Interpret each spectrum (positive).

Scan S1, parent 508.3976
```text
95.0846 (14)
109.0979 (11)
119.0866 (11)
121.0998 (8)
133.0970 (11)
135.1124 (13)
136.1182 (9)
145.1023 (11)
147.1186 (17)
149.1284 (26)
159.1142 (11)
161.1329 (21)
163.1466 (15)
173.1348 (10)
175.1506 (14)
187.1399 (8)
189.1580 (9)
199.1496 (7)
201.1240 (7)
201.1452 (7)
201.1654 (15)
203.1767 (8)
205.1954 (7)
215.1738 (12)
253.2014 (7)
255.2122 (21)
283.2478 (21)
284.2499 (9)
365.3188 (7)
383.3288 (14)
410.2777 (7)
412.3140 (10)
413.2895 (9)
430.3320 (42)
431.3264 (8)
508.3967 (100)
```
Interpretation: Ion formula probably C30H54NO5+. RT 242 s.

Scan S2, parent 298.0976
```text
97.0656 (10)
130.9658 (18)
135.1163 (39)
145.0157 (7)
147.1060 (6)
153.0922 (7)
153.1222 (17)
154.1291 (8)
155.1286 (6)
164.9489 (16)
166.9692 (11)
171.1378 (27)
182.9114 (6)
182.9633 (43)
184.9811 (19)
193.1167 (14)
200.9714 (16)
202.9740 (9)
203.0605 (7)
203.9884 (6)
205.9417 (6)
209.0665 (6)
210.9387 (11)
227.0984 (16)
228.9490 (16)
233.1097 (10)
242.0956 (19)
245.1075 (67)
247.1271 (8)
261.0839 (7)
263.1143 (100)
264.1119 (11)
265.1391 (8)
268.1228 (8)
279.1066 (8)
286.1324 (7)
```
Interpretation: Neutral losses: H2S to 264.1119. Fragments with one fitting formula: 97.0656 C6H9O+. RT 249 s.

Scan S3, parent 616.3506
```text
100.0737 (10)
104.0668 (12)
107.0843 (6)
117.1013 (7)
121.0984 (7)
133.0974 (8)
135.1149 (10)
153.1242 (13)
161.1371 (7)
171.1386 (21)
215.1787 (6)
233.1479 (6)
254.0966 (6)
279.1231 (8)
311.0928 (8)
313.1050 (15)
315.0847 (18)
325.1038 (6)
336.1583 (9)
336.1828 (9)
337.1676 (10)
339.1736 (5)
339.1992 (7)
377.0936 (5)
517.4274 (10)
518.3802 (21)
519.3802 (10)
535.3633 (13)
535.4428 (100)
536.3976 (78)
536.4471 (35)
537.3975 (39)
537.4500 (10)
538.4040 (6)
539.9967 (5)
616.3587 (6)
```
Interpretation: Neutral losses: SO3 to 536.3976. Fragments with one fitting formula: 171.1386 C10H19O2+, 117.1013 C5H13N2O+. RT 250 s.

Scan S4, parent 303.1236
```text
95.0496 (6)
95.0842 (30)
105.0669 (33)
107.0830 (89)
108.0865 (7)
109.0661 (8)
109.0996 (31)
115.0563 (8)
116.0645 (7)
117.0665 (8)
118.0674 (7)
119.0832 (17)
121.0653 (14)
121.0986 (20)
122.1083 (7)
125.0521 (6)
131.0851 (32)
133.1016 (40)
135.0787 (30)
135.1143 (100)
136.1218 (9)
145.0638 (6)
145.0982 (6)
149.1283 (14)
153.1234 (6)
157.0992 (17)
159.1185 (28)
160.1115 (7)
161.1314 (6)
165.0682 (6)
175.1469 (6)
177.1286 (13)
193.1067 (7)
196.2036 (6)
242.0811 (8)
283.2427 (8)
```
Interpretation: Fragments with one fitting formula: 160.1115 C11H14N+, 133.1016 C10H13+, 131.0851 C10H11+, 121.0653 C8H9O+, 95.0496 C6H7O+. RT 253 s.

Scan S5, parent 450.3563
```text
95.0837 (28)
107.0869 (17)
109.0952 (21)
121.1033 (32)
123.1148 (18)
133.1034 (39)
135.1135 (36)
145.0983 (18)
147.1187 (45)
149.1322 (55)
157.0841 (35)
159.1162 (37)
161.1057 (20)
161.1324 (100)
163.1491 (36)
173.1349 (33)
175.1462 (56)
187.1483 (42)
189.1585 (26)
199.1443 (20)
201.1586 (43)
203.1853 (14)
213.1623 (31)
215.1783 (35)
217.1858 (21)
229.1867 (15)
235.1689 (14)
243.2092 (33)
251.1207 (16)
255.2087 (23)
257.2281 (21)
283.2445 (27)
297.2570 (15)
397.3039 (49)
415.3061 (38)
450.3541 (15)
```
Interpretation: The ion is C27H48NO4+. Some main peaks are unassigned, so the spectrum may be mixed. RT 253 s.

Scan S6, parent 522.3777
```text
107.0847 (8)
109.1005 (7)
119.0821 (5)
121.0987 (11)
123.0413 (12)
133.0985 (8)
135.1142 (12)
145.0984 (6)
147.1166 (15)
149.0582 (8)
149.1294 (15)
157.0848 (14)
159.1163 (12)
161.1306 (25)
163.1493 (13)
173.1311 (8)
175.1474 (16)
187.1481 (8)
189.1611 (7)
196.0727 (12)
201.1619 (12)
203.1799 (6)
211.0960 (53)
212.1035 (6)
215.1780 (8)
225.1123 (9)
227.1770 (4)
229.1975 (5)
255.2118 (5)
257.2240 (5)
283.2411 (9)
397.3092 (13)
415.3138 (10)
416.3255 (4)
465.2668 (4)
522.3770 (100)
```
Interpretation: Ion formula probably C30H52NO6+. RT 257 s.
Annotated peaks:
- 522.3770 precursor
- 397.3092 C27H41O2+
- 283.2411 C21H31+
- 257.2240 C19H29+
- 255.2118 C19H27+
- 225.1123 C12H17O4+
- 215.1780 C16H23+
- 212.1035 C11H16O4+•
- 211.0960 C11H15O4+
- 203.1799 C15H23+
- 201.1619 C15H21+
- 196.0727 C10H12O4+•
- 187.1481 C14H19+
- 175.1474 C13H19+
- 173.1311 C13H17+
- 159.1163 C12H15+
- 157.0848 C8H13O3+
- 149.0582 C9H9O2+
- 147.1166 C11H15+
- 109.1005 C8H13+
- 107.0847 C8H11+

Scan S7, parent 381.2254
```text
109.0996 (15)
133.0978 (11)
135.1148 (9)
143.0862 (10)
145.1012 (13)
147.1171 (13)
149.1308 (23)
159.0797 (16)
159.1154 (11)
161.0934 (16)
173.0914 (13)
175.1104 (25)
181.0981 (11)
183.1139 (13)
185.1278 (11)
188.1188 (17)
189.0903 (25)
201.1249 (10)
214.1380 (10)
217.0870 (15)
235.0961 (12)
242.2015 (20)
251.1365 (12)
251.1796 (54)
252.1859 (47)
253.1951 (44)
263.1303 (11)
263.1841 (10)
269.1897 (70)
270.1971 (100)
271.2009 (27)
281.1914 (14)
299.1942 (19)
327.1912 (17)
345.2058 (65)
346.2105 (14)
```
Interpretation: Neutral losses: 2 H2O to 345.2058. Fragments with one fitting formula: 147.1171 C11H15+, 145.1012 C11H13+, 143.0862 C11H11+. RT 257 s.

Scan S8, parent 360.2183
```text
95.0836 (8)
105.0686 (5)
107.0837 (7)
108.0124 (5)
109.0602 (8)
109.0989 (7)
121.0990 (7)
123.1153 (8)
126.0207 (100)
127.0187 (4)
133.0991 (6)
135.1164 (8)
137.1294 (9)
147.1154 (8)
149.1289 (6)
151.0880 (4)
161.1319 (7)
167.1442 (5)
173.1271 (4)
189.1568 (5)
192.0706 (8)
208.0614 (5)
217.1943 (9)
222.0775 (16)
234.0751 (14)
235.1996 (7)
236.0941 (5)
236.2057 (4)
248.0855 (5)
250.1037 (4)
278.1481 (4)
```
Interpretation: Fragments with one fitting formula: 161.1319 C12H17+, 135.1164 C10H15+. RT 265 s.

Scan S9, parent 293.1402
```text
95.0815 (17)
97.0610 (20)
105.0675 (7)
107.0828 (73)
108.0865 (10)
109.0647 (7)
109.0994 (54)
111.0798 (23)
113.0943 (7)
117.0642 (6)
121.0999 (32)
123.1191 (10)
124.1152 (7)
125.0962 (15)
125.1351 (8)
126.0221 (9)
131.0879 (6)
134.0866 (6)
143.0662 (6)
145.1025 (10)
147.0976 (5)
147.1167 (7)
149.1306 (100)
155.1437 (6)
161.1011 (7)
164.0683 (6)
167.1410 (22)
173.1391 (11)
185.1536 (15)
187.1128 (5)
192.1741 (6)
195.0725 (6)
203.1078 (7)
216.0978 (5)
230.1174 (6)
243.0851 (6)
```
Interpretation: Fragments with one fitting formula: 155.1437 C10H19O+, 147.1167 C11H15+. RT 266 s.

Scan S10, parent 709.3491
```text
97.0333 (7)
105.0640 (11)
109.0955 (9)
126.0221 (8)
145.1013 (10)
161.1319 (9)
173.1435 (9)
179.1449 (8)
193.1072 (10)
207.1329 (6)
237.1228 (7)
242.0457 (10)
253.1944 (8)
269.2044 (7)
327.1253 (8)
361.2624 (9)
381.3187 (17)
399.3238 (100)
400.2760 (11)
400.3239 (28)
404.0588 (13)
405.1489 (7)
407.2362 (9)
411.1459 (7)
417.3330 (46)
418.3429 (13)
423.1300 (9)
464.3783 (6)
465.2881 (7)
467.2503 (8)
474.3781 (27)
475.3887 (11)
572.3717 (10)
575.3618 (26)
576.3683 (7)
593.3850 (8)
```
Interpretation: Fragments with one fitting formula: 161.1319 C12H17+, 145.1013 C11H13+. RT 272 s.

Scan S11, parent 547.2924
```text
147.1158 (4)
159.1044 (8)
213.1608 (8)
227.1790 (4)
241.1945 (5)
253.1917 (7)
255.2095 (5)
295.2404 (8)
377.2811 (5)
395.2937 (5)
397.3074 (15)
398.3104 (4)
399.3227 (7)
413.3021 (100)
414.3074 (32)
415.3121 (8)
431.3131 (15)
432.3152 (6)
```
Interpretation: Likely formula C27H46O9S ([M+H]+, ion C27H47O9S+). Some main peaks are unassigned, so the spectrum may be mixed. RT 278 s.

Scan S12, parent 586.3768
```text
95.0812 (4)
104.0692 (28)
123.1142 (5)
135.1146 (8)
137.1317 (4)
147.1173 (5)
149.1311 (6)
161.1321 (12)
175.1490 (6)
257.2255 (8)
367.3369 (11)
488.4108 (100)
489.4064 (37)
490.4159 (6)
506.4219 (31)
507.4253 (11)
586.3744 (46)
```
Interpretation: Neutral losses: SO3 to 506.4219. Fragments with one fitting formula: 161.1321 C12H17+, 147.1173 C11H15+, 104.0692 C4H10NO2+. RT 286 s.

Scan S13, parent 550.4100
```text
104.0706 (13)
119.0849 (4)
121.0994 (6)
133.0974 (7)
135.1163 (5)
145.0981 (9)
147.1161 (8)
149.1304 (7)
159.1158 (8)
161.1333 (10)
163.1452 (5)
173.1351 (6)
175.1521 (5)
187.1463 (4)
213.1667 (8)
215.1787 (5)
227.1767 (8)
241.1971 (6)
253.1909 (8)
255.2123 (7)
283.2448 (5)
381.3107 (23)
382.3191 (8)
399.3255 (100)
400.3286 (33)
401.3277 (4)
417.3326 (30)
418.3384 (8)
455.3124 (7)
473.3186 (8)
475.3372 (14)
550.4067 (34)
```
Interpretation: Ion formula probably C32H56NO6+. RT 286 s.
Annotated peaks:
- 550.4067 precursor
- 455.3124 C29H43O4+ (loss of C3H13NO2)
- 417.3326 C27H45O3+
- 399.3255 C27H43O2+
- 255.2123 C19H27+
- 215.1787 C16H23+
- 161.1333 C12H17+
- 159.1158 C12H15+
- 147.1161 C11H15+
- 135.1163 C10H15+
- 119.0849 C9H11+
- 104.0706 C4H10NO2+

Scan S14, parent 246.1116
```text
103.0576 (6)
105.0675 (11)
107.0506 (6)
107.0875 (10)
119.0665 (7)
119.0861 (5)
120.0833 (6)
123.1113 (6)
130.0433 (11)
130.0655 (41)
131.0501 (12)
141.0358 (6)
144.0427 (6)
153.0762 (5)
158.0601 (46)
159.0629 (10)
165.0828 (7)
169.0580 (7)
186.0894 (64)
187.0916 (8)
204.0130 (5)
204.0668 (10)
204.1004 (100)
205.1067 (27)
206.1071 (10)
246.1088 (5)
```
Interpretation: Neutral losses: C2H2O to 204.1004. Fragments with one fitting formula: 130.0655 C9H8N+, 119.0861 C9H11+. Possible markers: 130.0655 (indole methylene). RT 291 s.

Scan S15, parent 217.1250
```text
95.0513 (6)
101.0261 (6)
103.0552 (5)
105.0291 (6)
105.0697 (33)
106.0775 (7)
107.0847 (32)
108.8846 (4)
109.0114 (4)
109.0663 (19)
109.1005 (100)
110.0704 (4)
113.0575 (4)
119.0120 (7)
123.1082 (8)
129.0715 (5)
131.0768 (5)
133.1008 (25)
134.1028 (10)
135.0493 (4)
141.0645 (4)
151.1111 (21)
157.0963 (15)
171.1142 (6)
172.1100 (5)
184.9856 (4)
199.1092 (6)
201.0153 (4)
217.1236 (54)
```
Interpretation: Tentative formulas, best first: C11H21O2S+ (54% of fragment height). If C11H21O2S+: assigned ions: 151.1111 C10H15O+, 133.1008 C10H13+, 109.1005 C8H13+, 109.0114 C6H5S+, 107.0847 C8H11+, 105.0697 C8H9+, 103.0552 C8H7+. RT 296 s.

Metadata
Source given for the study: animalia
MS platform: maXis
Preparation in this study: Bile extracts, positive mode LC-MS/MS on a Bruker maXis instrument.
This injection: material: intestine; method: positive mode LC-MS/MS, maXis
Data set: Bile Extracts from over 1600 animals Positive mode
